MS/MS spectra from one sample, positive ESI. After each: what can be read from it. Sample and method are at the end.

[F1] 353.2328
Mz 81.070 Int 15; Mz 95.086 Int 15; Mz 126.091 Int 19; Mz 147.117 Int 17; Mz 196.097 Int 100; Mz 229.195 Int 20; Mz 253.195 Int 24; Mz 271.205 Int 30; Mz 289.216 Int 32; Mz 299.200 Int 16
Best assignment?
C20H33O5+; most likely C20H32O5 as [M+H]+. No structure assigned. (p = 0.94). RT 164 s.
Peak formulas, by exact mass: 299.200: C20H27O2+ (loss of 3 H2O); 289.216: C19H29O2+ (loss of CH2O2 + H2O); 271.205: C19H27O+ (loss of CH6O4); 253.195: C19H25+ (loss of CH8O5); 229.195: C17H25+ (loss of C3H8O5); 147.117: C11H15+; 95.086: C7H11+; 81.070: C6H9+

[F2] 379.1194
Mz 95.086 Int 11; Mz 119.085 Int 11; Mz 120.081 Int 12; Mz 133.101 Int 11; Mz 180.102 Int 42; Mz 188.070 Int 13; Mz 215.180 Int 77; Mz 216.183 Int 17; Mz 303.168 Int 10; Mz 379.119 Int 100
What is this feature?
Small ions: 133.101 C10H13+, 120.081 C8H10N+, 119.085 C9H11+, 95.086 C7H11+. RT 166 s.

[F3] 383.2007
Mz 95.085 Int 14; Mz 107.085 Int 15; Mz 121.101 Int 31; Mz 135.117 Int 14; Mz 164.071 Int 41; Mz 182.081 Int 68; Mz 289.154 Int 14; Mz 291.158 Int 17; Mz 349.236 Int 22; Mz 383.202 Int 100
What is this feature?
Ion formula probably C16H27N6O5+. This spectrum alone may not be enough to confirm it. (p = 0.56). RT 168 s.
Peak formulas, by exact mass: 383.202: C16H27N6O5+ (precursor); 182.081: C9H12NO3+; 164.071: C9H10NO2+; 135.117: C10H15+; 121.101: C9H13+; 107.085: C8H11+; 95.085: C7H11+

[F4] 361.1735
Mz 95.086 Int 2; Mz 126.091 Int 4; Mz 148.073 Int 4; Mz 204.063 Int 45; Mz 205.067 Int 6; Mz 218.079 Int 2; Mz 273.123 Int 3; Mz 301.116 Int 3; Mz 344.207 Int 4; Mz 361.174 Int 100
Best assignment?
Ion formula probably C17H26N2NaO5+. This ion alone may not settle the call. (p = 0.72). RT 169 s.
Peak formulas, by exact mass: 361.174: C17H26N2NaO5+ (precursor); 301.116: C14H18N2NaO4+ (loss of C3H8O); 204.063: C9H11NNaO3+ (loss of C8H15NO2); 148.073: C7H11NNaO+; 126.091: C7H12NO+; 95.086: C7H11+

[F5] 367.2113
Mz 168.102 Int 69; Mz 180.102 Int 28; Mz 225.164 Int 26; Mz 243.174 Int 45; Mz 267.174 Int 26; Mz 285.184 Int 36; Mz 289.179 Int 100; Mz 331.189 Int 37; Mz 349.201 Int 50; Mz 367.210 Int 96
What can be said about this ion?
C20H31O6+; most likely C20H30O6 as [M+H]+. No structure assigned. A better scan would help confirm this. (p = 0.79). RT 172 s.
Peak formulas, by exact mass: 367.210: C20H31O6+ (precursor); 349.201: C20H29O5+ (loss of H2O); 331.189: C20H27O4+ (loss of 2 H2O); 289.179: C18H25O3+ (loss of C2H6O3); 285.184: C19H25O2+ (loss of CH6O4); 267.174: C19H23O+ (loss of CH8O5); 243.174: C17H23O+ (loss of C3H8O5); 225.164: C17H21+ (loss of C3H10O6)

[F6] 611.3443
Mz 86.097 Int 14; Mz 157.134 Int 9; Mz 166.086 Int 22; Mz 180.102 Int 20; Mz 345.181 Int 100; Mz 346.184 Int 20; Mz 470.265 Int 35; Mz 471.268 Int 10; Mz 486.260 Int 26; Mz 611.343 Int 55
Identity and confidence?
C33H47N4O7+; most likely C33H46N4O7 as [M+H]+. No structure assigned. (p = 0.85). RT 177 s.
Candidates for C33H46N4O7 [M+H]+, with the chance of each: CCC1C(C=C2NC(Cc3[nH]c(CC4NC(=O)C(C(C)O)=C4C)c(C)c3CCC(=O)O)=C(CCC(=O)O)C2C)NC(=O)C1C, p=9%; CCC1C(CC2=NC(Cc3[nH]c(CC4NC(=O)C(CCO)=C4C)c(C)c3CCC(=O)O)C(CCC(=O)O)=C2C)NC(=O)C1C (in silico), p=7%; CCC1=C(C)C(Cc2[nH]c(Cc3[nH]c(CC4NC(=O)C(C)C4CCO)c(C)c3CCC(=O)O)c(CCC(=O)O)c2C)NC1=O (in silico), p=4%; something else, p=80%
Peak formulas, by exact mass: 611.343: C33H47N4O7+ (precursor); 345.181: C19H25N2O4+; 180.102: C10H14NO2+; 166.086: C9H12NO2+; 157.134: C8H17N2O+; 86.097: C5H12N+

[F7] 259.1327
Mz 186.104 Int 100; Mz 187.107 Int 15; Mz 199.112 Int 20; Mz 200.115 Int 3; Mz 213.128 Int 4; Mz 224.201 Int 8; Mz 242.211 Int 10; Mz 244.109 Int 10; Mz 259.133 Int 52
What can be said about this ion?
C16H19O3+; most likely C16H18O3 as [M+H]+. No structure assigned. (p = 0.77). RT 178 s.
Peak formulas, by exact mass: 259.133: C16H19O3+ (precursor); 199.112: C14H15O+ (loss of C2H4O2)

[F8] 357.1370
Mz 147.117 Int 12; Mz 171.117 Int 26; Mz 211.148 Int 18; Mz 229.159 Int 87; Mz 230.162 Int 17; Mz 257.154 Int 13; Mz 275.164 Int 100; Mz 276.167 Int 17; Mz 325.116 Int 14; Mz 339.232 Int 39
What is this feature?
Ion formula probably C17H25O6S+. A better scan would help confirm this. (p = 0.66). RT 182 s.
Peak formulas, by exact mass: 275.164: C17H23O3+ (loss of H2O3S); 257.154: C17H21O2+ (loss of H4O4S); 229.159: C16H21O+ (loss of CH4O5S); 211.148: C16H19+ (loss of CH6O6S); 171.117: C13H15+ (loss of C4H10O6S); 147.117: C11H15+

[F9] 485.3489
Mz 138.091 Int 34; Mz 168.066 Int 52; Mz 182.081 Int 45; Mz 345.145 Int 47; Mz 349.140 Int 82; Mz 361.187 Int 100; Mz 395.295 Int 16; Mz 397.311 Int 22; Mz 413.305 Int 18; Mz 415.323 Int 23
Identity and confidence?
Ion formula probably C27H49O7+. This ion alone may not settle the call. Some main peaks are unassigned, so the spectrum may be mixed. RT 182 s.

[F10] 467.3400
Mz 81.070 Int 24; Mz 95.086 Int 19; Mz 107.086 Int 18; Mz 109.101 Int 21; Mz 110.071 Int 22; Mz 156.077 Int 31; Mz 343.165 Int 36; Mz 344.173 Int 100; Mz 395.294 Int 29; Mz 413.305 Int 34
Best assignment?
C27H47O6+; most likely C27H46O6 as [M+H]+. No structure assigned. Likely class: Steroids and steroid derivatives. A better scan would help confirm this. (p = 0.83). RT 184 s.
Peak formulas, by exact mass: 413.305: C27H41O3+ (loss of 3 H2O); 395.294: C27H39O2+ (loss of H8O4); 109.101: C8H13+; 107.086: C8H11+; 95.086: C7H11+; 81.070: C6H9+

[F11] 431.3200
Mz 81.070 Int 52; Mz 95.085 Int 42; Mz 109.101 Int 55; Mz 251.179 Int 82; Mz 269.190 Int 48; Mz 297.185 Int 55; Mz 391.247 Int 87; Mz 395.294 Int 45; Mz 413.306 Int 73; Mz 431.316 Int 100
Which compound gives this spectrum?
Ion formula probably C27H43O4+. (p = 0.90). RT 186 s.
Peak formulas, by exact mass: 431.316: C27H43O4+ (precursor); 413.306: C27H41O3+ (loss of H2O); 395.294: C27H39O2+ (loss of 2 H2O); 269.190: C19H25O+ (loss of C8H18O3); 109.101: C8H13+; 95.085: C7H11+; 81.070: C6H9+

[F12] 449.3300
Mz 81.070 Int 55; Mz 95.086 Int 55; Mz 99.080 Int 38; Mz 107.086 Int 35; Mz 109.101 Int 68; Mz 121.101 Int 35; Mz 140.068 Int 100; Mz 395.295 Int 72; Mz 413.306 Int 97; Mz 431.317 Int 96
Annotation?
Ion formula C27H45O5+; adduct and structure open. (p = 0.99). RT 187 s.
Peak formulas, by exact mass: 431.317: C27H43O4+ (loss of H2O); 413.306: C27H41O3+ (loss of 2 H2O); 395.295: C27H39O2+ (loss of 3 H2O); 121.101: C9H13+; 109.101: C8H13+; 107.086: C8H11+; 99.080: C6H11O+; 95.086: C7H11+; 81.070: C6H9+

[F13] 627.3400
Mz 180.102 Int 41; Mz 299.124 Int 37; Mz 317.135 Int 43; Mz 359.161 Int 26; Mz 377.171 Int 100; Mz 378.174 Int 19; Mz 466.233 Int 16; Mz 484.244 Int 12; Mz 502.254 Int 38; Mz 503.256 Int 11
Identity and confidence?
C33H47N4O8+; most likely C33H46N4O8 as [M+H]+. No structure assigned. (p = 0.77). RT 188 s.
Peak formulas, by exact mass: 502.254: C26H36N3O7+ (loss of C7H11NO); 466.233: C26H32N3O5+ (loss of C7H15NO3); 377.171: C19H25N2O6+; 359.161: C19H23N2O5+; 317.135: C13H21N2O7+; 299.124: C13H19N2O6+; 180.102: C10H14NO2+

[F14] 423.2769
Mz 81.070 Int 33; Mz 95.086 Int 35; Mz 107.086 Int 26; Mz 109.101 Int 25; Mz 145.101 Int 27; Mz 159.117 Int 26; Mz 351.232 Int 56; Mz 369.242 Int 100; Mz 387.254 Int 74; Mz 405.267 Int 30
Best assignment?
C24H39O6+; most likely C24H38O6 as [M+H]+. No structure assigned. (p = 0.84). RT 191 s.
Candidates for C24H38O6 [M+H]+, with the chance of each: CC(CCC(=O)O)C1CCC2C3C(O)CC4CC(O)CCC4(C)C3C(=O)C(O)C12C, p=16%; CC(CCC(=O)O)C1CCC2C3C(=O)C(O)C4CC(O)CCC4(C)C3CC(O)C12C, p=13%; something else, p=71%
Peak formulas, by exact mass: 387.254: C24H35O4+ (loss of 2 H2O); 369.242: C24H33O3+ (loss of 3 H2O); 351.232: C24H31O2+ (loss of H8O4); 159.117: C12H15+; 145.101: C11H13+; 109.101: C8H13+; 107.086: C8H11+; 95.086: C7H11+; 81.070: C6H9+

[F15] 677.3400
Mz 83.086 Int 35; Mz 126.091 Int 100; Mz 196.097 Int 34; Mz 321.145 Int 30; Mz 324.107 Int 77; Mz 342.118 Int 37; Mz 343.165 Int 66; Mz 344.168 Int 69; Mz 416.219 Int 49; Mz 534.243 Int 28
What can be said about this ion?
Small ions: 83.086 C6H11+. RT 192 s.

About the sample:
Organism: Rattus norvegicus
Acquired on: Q Exactive
Material: feces
Data set: ONR RatStudy
Keywords: Sleep Deprivation
MassIVE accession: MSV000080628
